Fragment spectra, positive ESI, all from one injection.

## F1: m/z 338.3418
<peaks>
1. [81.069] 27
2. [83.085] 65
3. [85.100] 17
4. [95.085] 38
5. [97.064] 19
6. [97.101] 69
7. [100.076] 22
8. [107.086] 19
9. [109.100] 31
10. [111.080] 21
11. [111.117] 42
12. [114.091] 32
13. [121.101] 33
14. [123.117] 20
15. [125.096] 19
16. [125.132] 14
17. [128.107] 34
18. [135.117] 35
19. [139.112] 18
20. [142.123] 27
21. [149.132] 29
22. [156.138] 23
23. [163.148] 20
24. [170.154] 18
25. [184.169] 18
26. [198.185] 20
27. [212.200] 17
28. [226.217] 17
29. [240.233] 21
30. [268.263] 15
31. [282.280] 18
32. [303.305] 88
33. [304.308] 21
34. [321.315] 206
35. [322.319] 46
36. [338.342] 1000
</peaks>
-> Tentatively the lipid FA 22:1 amide (C22H43NO, [M+H]+). Eluted at 11.3 min.
Fragment ions: 338.342 C22H44NO+ precursor; 321.315 C22H41O+ (loss of NH3); 268.263 C17H34NO+ (loss of C5H10); 240.233 C15H30NO+ (loss of C7H14); 212.200 C13H26NO+; 198.185 C12H24NO+; 184.169 C11H22NO+; 170.154 C10H20NO+; 163.148 C12H19+; 156.138 C9H18NO+; 149.132 C11H17+; 142.123 C8H16NO+; 139.112 C9H15O+; 135.117 C10H15+; 128.107 C7H14NO+; 125.132 C9H17+; 125.096 C8H13O+; 123.117 C9H15+; 121.101 C9H13+; 114.091 C6H12NO+; 111.117 C8H15+; 111.080 C7H11O+; 109.100 C8H13+; 107.086 C8H11+; 100.076 C5H10NO+; 97.101 C7H13+; 97.064 C6H9O+; 95.085 C7H11+; 85.100 C6H13+; 83.085 C6H11+; 81.069 C6H9+

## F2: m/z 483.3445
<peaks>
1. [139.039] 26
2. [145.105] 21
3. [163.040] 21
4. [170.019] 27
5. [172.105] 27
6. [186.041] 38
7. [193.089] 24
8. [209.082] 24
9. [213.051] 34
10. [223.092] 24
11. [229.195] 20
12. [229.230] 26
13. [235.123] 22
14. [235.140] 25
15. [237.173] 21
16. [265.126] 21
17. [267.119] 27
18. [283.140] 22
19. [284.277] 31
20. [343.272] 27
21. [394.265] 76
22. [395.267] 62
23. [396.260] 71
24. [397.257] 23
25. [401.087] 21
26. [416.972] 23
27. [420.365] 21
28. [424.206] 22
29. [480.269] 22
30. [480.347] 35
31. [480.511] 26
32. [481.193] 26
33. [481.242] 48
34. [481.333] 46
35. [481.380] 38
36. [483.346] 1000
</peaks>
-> Tentative composition C29H48NaO4+. This scan alone may not settle the call. Eluted at 11.3 min.

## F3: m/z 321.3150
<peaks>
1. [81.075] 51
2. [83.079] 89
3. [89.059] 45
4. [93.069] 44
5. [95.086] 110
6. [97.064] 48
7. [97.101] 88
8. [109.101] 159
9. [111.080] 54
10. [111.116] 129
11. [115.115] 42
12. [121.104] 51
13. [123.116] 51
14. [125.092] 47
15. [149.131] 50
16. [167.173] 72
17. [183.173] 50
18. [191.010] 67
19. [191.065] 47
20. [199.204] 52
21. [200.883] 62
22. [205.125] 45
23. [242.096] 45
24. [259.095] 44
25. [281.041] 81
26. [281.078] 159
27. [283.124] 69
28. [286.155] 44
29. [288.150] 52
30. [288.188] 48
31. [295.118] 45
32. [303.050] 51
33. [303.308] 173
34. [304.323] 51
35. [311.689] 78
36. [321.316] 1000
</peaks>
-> Tentative composition C22H41O+. This scan alone may not settle the call. Eluted at 11.3 min.

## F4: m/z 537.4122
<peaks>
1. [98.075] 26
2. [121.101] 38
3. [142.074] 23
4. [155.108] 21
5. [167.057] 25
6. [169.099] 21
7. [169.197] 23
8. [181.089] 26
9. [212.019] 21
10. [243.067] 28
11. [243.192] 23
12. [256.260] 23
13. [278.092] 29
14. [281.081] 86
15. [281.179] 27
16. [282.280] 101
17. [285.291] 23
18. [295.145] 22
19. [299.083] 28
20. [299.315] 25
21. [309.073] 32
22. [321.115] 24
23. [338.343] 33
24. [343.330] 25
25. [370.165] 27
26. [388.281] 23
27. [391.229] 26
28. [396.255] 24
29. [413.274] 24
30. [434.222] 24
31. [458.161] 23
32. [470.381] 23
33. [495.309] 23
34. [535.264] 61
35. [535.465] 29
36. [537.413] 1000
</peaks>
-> Ion formula C30H58NaO6+; adduct and structure open. This ion alone may not settle the call. Eluted at 11.3 min.

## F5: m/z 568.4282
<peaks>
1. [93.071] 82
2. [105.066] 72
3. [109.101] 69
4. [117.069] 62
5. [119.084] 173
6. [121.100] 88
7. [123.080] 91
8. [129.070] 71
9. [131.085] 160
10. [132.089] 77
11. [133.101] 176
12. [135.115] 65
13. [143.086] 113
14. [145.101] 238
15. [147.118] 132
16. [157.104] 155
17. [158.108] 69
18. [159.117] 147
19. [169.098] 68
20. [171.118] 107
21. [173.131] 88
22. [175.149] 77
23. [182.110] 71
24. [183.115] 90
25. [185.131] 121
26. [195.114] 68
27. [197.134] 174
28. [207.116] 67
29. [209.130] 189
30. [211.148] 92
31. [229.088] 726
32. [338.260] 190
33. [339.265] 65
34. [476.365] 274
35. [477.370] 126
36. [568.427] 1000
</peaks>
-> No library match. No formula scored well. Small ions: 159.117 C12H15+, 145.101 C11H13+, 143.086 C11H11+, 133.101 C10H13+, 131.085 C10H11+, 129.070 C10H9+, 123.080 C8H11O+, 117.069 C9H9+, 109.101 C8H13+. Eluted at 11.3 min.

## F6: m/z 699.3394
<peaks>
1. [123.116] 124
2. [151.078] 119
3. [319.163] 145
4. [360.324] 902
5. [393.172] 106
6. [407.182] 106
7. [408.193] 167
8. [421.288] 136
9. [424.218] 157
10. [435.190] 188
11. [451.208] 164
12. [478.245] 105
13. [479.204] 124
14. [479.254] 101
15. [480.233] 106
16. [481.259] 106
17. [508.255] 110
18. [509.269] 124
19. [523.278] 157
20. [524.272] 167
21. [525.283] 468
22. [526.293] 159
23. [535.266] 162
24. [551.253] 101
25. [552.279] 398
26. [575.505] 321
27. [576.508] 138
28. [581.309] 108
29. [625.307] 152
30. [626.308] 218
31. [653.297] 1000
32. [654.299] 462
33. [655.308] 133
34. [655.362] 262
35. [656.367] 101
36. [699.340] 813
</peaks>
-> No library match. Formula candidates: C40H51N4O3S2+, score 0.39. Precursor loses C2H6O to 653.297. Small ions: 123.116 C9H15+. Eluted at 11.3 min.

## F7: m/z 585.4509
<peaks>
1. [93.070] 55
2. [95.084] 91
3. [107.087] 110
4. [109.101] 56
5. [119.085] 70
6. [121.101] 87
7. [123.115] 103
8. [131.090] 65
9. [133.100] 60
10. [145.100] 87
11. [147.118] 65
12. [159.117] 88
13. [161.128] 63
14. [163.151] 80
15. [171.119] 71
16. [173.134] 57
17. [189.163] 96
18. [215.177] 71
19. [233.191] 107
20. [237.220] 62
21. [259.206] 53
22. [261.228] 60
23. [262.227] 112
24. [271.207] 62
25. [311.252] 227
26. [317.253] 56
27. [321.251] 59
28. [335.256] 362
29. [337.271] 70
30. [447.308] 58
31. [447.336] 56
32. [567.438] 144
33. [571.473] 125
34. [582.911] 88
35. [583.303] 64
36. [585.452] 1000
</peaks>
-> Ion formula C37H61O5+; adduct and structure open. Eluted at 11.4 min.

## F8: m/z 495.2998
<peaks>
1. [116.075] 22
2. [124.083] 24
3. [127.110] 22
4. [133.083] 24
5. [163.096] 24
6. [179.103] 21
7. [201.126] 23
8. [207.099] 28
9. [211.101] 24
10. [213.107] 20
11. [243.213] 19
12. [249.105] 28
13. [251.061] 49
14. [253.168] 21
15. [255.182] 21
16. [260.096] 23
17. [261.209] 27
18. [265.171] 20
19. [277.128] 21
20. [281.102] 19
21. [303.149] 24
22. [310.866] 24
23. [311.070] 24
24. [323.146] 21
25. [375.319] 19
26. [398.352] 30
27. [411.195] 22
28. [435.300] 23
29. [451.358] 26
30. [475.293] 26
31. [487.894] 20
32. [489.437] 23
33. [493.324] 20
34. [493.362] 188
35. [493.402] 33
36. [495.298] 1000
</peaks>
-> Ion formula C29H45NaO3P+; adduct and structure open. This ion alone may not settle the call. Eluted at 11.4 min.

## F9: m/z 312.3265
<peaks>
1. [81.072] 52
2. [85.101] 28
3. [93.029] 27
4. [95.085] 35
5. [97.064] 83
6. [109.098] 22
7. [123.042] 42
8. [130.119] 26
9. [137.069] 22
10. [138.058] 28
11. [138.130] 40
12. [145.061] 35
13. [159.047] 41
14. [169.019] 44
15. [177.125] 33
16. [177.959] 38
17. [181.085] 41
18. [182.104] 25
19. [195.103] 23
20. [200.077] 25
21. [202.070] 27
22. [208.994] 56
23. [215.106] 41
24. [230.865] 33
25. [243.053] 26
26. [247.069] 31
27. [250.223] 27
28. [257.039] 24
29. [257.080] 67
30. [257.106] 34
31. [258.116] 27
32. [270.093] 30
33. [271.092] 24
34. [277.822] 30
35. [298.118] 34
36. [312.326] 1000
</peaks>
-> Tentative composition C20H42NO+. This scan alone may not settle the call. Eluted at 11.4 min.

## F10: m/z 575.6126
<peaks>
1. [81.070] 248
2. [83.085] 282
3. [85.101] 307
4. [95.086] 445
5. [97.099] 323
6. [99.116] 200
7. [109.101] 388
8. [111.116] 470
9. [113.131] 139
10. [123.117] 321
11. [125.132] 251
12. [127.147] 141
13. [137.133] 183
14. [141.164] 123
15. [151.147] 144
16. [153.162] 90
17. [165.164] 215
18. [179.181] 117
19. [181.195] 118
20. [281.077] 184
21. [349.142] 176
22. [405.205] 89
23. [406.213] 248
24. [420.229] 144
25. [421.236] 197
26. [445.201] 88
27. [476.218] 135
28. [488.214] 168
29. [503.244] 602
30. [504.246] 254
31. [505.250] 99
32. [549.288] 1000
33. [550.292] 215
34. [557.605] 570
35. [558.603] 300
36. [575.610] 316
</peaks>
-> Tentative composition C40H79O+. This scan alone may not settle the call. Eluted at 11.4 min.

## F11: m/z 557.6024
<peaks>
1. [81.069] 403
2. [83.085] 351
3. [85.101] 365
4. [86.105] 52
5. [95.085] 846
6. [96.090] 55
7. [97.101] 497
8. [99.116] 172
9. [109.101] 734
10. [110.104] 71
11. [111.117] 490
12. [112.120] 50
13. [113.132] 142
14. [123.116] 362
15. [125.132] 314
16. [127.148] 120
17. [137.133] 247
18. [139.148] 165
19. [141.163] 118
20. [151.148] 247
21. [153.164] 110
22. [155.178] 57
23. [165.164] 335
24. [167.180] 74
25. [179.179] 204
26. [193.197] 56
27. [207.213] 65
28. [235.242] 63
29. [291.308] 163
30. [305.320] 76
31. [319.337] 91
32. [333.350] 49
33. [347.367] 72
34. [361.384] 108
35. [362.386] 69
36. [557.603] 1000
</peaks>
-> Tentative composition C40H77+. Eluted at 11.4 min.
Fragment ions: 557.603 C40H77+ precursor; 347.367 C25H47+; 333.350 C24H45+; 305.320 C22H41+; 235.242 C17H31+; 179.179 C13H23+; 167.180 C12H23+; 165.164 C12H21+; 153.164 C11H21+; 151.148 C11H19+; 141.163 C10H21+; 139.148 C10H19+; 137.133 C10H17+; 127.148 C9H19+; 125.132 C9H17+; 123.116 C9H15+; 113.132 C8H17+; 111.117 C8H15+; 109.101 C8H13+; 99.116 C7H15+; 97.101 C7H13+; 95.085 C7H11+; 85.101 C6H13+; 83.085 C6H11+; 81.069 C6H9+

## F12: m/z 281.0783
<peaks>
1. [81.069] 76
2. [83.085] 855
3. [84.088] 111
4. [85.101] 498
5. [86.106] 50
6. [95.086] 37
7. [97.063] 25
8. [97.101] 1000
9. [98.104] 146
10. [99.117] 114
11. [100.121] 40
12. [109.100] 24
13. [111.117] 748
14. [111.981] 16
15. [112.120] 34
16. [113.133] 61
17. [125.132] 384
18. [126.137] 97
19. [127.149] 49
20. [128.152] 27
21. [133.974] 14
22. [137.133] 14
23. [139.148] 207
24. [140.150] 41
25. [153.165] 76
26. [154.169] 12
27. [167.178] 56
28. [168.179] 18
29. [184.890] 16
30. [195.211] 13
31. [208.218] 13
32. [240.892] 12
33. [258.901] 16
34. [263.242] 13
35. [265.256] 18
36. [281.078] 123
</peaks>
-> Tentative composition C15H14NaO4+. Possibly formed in the source. Eluted at 11.4 min.

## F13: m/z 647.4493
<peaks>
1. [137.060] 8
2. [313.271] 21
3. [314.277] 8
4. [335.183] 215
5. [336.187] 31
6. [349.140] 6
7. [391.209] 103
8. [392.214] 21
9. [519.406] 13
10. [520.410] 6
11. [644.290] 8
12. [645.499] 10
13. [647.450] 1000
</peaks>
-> Ion C36H64NaO8+, likely [M+Na]+ of C36H64O8; structure open. Eluted at 11.4 min.
Fragment ions: 647.450 C36H64NaO8+ precursor; 391.209 C20H32NaO6+; 335.183 C17H28NaO5+

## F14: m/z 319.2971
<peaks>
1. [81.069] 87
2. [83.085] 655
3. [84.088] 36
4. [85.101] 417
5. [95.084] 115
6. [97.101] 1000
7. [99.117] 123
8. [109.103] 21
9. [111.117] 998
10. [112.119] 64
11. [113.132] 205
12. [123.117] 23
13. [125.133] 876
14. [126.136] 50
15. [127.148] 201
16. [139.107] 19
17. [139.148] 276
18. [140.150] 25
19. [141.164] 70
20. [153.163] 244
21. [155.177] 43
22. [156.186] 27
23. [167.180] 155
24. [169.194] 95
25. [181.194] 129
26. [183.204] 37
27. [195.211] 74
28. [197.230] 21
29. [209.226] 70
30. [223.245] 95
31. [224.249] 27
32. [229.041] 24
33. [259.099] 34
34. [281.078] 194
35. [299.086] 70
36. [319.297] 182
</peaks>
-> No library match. Formula candidates: C20H40NaO+, score 0.09. Small ions: 153.163 C11H21+, 141.164 C10H21+, 139.148 C10H19+, 127.148 C9H19+, 125.133 C9H17+, 111.117 C8H15+, 99.117 C7H15+, 97.101 C7H13+, 85.101 C6H13+, 83.085 C6H11+. Eluted at 11.4 min.

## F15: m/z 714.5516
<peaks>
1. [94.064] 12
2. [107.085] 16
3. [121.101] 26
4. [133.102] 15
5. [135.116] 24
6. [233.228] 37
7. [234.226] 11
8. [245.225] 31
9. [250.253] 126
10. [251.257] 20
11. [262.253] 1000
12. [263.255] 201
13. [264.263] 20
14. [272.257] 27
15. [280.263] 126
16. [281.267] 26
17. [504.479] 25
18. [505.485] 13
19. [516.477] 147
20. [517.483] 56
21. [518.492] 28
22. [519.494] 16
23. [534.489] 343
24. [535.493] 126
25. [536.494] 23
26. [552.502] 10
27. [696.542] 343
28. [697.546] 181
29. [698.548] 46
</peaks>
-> Tentatively the lipid HexCer 34:2;O3 (C40H75NO9, [M+H]+). Eluted at 11.5 min.
Fragment ions: 697.546 C40H75NO8+•; 516.477 C34H62NO2+; 280.263 C18H34NO+; 262.253 C18H32N+; 250.253 C17H32N+

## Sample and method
Sample origin: Citrus sinensis
Acquired on: maXis 4G
Preparation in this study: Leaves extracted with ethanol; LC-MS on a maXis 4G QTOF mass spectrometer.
Material: leaf
Method: maXis 4G LC-MS
Extract: ethanol
Project: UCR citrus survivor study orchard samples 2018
